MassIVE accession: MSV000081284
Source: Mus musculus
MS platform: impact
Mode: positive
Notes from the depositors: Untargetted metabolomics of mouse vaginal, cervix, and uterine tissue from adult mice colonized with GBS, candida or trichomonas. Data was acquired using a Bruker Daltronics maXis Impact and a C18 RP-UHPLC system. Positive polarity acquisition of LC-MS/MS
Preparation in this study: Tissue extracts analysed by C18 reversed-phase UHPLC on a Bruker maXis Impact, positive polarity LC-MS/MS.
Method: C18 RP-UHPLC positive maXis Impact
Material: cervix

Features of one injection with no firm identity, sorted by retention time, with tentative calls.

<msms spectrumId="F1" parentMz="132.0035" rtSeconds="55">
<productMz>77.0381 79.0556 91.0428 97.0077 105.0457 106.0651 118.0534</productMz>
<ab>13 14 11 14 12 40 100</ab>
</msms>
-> No formula scored well. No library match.

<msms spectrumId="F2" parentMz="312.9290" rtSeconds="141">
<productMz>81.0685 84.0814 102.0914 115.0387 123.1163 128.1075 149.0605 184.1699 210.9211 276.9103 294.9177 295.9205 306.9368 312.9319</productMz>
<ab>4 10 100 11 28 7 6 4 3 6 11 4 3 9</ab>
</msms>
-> Precursor loses H2O to 294.9177. Small ions: 84.0814 C5H10N+. No formula scored well. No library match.

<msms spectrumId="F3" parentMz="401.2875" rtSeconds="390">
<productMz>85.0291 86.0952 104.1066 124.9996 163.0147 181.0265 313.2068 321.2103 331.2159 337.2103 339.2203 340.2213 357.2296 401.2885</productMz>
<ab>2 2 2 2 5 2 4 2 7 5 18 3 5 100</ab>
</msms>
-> Small ions: 104.1066 C5H14NO+, 85.0291 C4H5O2+. No formula scored well. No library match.
